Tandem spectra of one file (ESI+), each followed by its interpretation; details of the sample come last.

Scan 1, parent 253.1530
major [15-100%]: 70.0655 [C4H8N+ (C7H14NNaO3 lost)], 84.0809 [C5H10N+ (C6H12NNaO3 lost)], 120.0811 [C8H10N+ (C3H12NNaO3 lost)], 166.0866 [C9H12NO2+ (C2H10NNaO lost)], 253.1528 [C11H22N2NaO3+ precursor]. minor [0-15%]: 60.0449 [C2H6NO+ (C9H16NNaO2 lost)], 69.0702 [C5H9+ (C6H13N2NaO3 lost)], 72.0811 [C4H10N+ (C7H12NNaO3 lost)], 86.0966 [C5H12N+ (C6H10NNaO3 lost)], 103.0393 [C4H7O3+ (C7H15N2Na lost)], 110.0716, 114.0666, 121.0844, 129.1026 [C6H13N2O+ (C5H9NaO2 lost)], 130.0868 [C6H12NO2+ (C5H10NNaO lost)], 136.0763 [C8H10NO+ (C3H12NNaO2 lost)], 140.0347, 140.0685 [C5H11NNaO2+ (C6H11NO lost)], 147.1130 [C6H15N2O2+ (C5H7NaO lost)], 154.0840 [C6H13NNaO2+ (C5H9NO lost)], 156.0769, 207.1134.
Assignment: C11H22N2NaO3+; most likely C11H22N2O3 as [M+Na]+. No structure assigned. Class: Carboxylic acids and derivatives. Eluted at 1.1 min.

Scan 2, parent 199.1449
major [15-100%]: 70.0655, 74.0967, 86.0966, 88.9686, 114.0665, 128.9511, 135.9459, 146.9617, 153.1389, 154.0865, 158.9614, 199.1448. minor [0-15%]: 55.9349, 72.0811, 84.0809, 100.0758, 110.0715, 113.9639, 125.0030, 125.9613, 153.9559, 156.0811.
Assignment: C10H19N2O2+; most likely C10H18N2O2 as [M+H]+. No structure assigned. Eluted at 1.2 min.

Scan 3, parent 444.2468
major [15-100%]: 70.0655 [C4H8N+], 72.0811 [C4H10N+], 86.0966 [C5H12N+], 114.0665 [C4H8N3O+], 203.1034 [C8H15N2O4+], 212.1034 [C9H14N3O3+], 215.1393 [C10H19N2O3+], 230.0774 [C8H12N3O5+]. minor [0-15%]: 84.0446 [C4H6NO+], 84.0810 [C5H10N+], 116.0709 [C5H10NO2+], 129.1027 [C6H13N2O+], 130.0868 [C6H12NO2+], 133.0613 [C4H9N2O3+], 147.1133 [C6H15N2O2+], 167.0818 [C8H11N2O2+], 173.1288 [C8H17N2O2+], 187.1445 [C9H19N2O2+], 197.1290 [C10H17N2O2+], 229.1547 [C11H21N2O3+], 313.1512 [C13H21N4O5+ (C6H13NO2 lost)], 444.2484 [C19H34N5O7+ precursor].
Assignment: Best ion formula, uncertain: C19H34N5O7+. Eluted at 1.2 min.

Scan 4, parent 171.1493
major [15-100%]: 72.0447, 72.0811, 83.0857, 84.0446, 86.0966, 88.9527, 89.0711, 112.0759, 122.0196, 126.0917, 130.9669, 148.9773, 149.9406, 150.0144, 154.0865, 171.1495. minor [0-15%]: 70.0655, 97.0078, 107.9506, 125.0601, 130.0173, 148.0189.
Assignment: C9H19N2O+; most likely C9H18N2O as [M+H]+. No structure assigned. Eluted at 1.2 min.

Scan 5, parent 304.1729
major [15-100%]: 60.0812 [C3H10N+], 72.0811 [C4H10N+], 74.0603 [C3H8NO+], 84.0809 [C5H10N+], 85.0286 [C4H5O2+], 86.0966 [C5H12N+], 100.0758 [C5H10NO+], 125.0601 [C7H9O2+ (C7H17NO4 lost)], 132.1024 [C6H14NO2+ (C8H12O4 lost)], 143.0707 [C7H11O3+ (C7H15NO3 lost)], 145.0975, 173.0925, 227.0916 [C11H15O5+ (C3H11NO lost)], 245.1023 [C11H17O6+ (C3H9N lost)], 304.1760 [C14H26NO6+ precursor]. minor [0-15%]: 70.0655 [C4H8N+], 113.0712, 116.0709 [C5H10NO2+ (C9H16O4 lost)], 129.1026, 146.0815 [C6H12NO3+ (C8H14O3 lost)], 161.0811 [C7H13O4+ (C7H13NO2 lost)], 245.1286.
Assignment: A weak lead: CAR 7:1;O2, C14H25NO6, [M+H]+. Eluted at 1.2 min.

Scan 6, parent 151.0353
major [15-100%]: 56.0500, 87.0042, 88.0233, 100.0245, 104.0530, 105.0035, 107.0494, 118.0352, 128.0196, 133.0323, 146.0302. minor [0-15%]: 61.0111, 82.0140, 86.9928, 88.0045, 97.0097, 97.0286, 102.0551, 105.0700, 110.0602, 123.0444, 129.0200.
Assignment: Fragments with one fitting formula: 97.0286 C5H5O2+. Eluted at 1.2 min.

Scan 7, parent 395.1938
major [15-100%]: 72.0811 [C4H10N+], 84.0809 [C5H10N+], 86.0965 [C5H12N+], 120.0811 [C8H10N+], 165.1025 [C9H13N2O+], 276.1343 [C14H18N3O3+ (C4H9NO3 lost)]. minor [0-15%]: 70.0655 [C4H8N+], 84.0446 [C4H6NO+], 110.0715 [C5H8N3+], 121.0844, 129.1026 [C6H13N2O+], 130.0866 [C6H12NO2+], 136.0760 [C8H10NO+], 169.0973 [C8H13N2O2+], 186.1244 [C8H16N3O2+], 213.0877 [C9H13N2O4+ (C9H14N2O2 lost)], 214.1190 [C9H16N3O3+ (C9H11NO3 lost)], 225.1213, 230.1137 [C9H16N3O4+ (C9H11NO2 lost)], 242.0815, 259.1079 [C14H15N2O3+ (C4H12N2O3 lost)], 284.0860.
Assignment: [M+H]+ of C18H26N4O6; probably Phe-Gln-Thr, CC(O)C(NC(=O)C(CCC(N)=O)NC(=O)C(N)Cc1ccccc1)C(=O)O or a near isomer. Class: Polypeptides. Eluted at 1.2 min.
Ranked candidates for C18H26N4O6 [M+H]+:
- Phe-Gln-Thr, CC(O)C(NC(=O)C(CCC(N)=O)NC(=O)C(N)Cc1ccccc1)C(=O)O (0.72)
- not listed (0.28)

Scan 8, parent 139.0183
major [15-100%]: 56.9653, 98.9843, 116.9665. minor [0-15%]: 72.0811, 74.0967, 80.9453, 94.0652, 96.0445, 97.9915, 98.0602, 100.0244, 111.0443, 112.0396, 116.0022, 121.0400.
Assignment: Probably not a sample metabolite as such: calcium adduct ion, CaC4H7N2O+. Eluted at 1.2 min.

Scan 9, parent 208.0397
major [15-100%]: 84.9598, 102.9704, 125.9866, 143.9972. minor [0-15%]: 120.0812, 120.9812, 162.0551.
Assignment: Probably not a sample metabolite as such: calcium adduct ion, CaC7H10N3O2+. Eluted at 1.2 min.

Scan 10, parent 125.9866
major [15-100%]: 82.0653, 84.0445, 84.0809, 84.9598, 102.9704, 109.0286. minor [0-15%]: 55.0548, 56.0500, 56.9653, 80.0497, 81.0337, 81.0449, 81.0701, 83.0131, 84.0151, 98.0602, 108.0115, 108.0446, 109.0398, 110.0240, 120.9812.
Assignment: Unknown. Eluted at 1.2 min.

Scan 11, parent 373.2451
major [15-100%]: 86.0965 [C5H12N+], 130.0504 [C5H8NO3+], 147.0768 [C5H11N2O3+], 199.1812 [C11H23N2O+ (C6H10N2O4 lost)]. minor [0-15%]: 72.0811 [C4H10N+], 84.0445 [C4H6NO+], 101.0711 [C4H9N2O+], 127.0506 [C5H7N2O2+], 132.1024 [C6H14NO2+], 173.0560 [C6H9N2O4+], 203.1395 [C9H19N2O3+ (C8H14N2O2 lost)], 227.1755 [C12H23N2O2+ (C5H10N2O3 lost)], 244.0929 [C9H14N3O5+ (C8H19N lost)], 260.1606 [C11H22N3O4+ (C6H11NO lost)].
Assignment: Tentatively Ile-Ile-Gln, CCC(C)C(N)C(=O)NC(C(=O)NC(CCC(N)=O)C(=O)O)C(C)CC or a related isomer (C17H32N4O5, [M+H]+). Class: Polypeptides. Eluted at 1.2 min.
Ranked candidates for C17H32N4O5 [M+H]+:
- Ile-Ile-Gln, CCC(C)C(N)C(=O)NC(C(=O)NC(CCC(N)=O)C(=O)O)C(C)CC (0.12)
- Ile-Leu-Gln, CCC(C)C(N)C(=O)NC(CC(C)C)C(=O)NC(CCC(N)=O)C(=O)O (0.04)
- Leu-Leu-Gln, CC(C)CC(N)C(=O)NC(CC(C)C)C(=O)NC(CCC(N)=O)C(=O)O (0.03)
- not listed (0.81)

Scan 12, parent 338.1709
major [15-100%]: 70.0655 [C4H8N+], 72.0811 [C4H10N+], 84.0809 [C5H10N+], 86.0966 [C5H12N+], 110.0715 [C5H8N3+], 120.0811 [C8H10N+], 122.0716 [C6H8N3+], 129.1026 [C6H13N2O+], 136.0762 [C8H10NO+], 157.0973 [C7H13N2O2+ (C9H11NO3 lost)], 165.0549 [C9H9O3+ (C7H15N3O2 lost)], 166.0865 [C9H12NO2+ (C7H12N2O3 lost)], 182.0818 [C9H12NO3+ (C7H12N2O2 lost)], 239.1028 [C11H15N2O4+ (C5H9NO lost)]. minor [0-15%]: 127.0507 [C5H7N2O2+], 130.0867 [C6H12NO2+], 147.1131 [C6H15N2O2+ (C10H9NO3 lost)], 152.0709 [C8H10NO2+ (C8H14N2O3 lost)], 164.0706 [C9H10NO2+ (C7H14N2O3 lost)], 191.1184 [C11H15N2O+ (C5H9NO4 lost)], 193.0979 [C10H13N2O2+ (C6H11NO3 lost)], 338.1716 [C16H24N3O5+ precursor].
Assignment: Tentatively Val-Gly-Tyr, CC(C)C(N)C(=O)NCC(=O)NC(Cc1ccc(O)cc1)C(=O)O or a related isomer (C16H23N3O5, [M+H]+). Eluted at 1.2 min.
Ranked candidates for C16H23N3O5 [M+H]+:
- Val-Gly-Tyr, CC(C)C(N)C(=O)NCC(=O)NC(Cc1ccc(O)cc1)C(=O)O (0.34)
- Gly-Val-Tyr, CC(C)C(NC(=O)CN)C(=O)NC(Cc1ccc(O)cc1)C(=O)O (0.08)
- not listed (0.58)

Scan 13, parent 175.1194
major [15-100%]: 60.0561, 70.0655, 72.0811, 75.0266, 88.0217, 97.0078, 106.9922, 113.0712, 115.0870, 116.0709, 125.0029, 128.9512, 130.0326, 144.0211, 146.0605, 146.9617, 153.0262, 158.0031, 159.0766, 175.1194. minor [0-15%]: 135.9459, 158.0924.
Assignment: Precursor loses NH3 to 158.0924. Fragments with one fitting formula: 158.0924 C6H12N3O2+, 116.0709 C5H10NO2+, 115.0870 C5H11N2O+, 113.0712 C5H9N2O+, 72.0811 C4H10N+, 70.0655 C4H8N+. Eluted at 1.2 min.

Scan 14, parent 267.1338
major [15-100%]: 70.0654 [C4H8N+ (C9H11NO4 lost)], 72.0811 [C4H10N+ (C9H9NO4 lost)], 74.0603 [C3H8NO+ (C10H11NO3 lost)], 84.0809 [C5H10N+ (C8H9NO4 lost)], 86.0966 [C5H12N+ (C8H7NO4 lost)], 113.9640, 120.0812 [C8H10N+ (C5H9NO4 lost)], 122.0717, 136.0624, 137.0603 [C8H9O2+ (C5H10N2O2 lost)], 166.0865 [C9H12NO2+ (C4H7NO2 lost)], 209.1290 [C11H17N2O2+ (C2H2O2 lost)], 250.1440, 267.1338 [C13H19N2O4+ precursor]. minor [0-15%]: 56.0500 [C3H6N+], 110.0715, 136.0762 [C8H10NO+ (C5H9NO3 lost)], 137.0463, 222.1121 [C12H16NO3+ (CH3NO lost)], 249.1232 [C13H17N2O3+ (H2O lost)], 250.1073 [C13H16NO4+ (NH3 lost)], 251.1381.
Assignment: [M+H]+ of C13H18N2O4; probably H-Thr-Phe-OH, CC(O)C(N)C(=O)NC(Cc1ccccc1)C(=O)O or a near isomer. Class: Carboxylic acids and derivatives. Eluted at 1.3 min.
Ranked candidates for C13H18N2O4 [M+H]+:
- H-Thr-Phe-OH, CC(O)C(N)C(=O)NC(Cc1ccccc1)C(=O)O (0.45)
- not listed (0.55)

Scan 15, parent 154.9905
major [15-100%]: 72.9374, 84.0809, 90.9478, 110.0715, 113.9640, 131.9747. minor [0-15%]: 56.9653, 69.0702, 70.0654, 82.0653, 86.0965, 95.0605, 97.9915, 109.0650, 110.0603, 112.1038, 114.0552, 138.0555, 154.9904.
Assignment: Probably not a sample metabolite as such: iron adduct ion, FeC4H7N2O+. Eluted at 1.3 min.

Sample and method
Organism or sample type: Mus musculus
Instrument: Q-Exactive
Material: feces
Title: assorted dataset
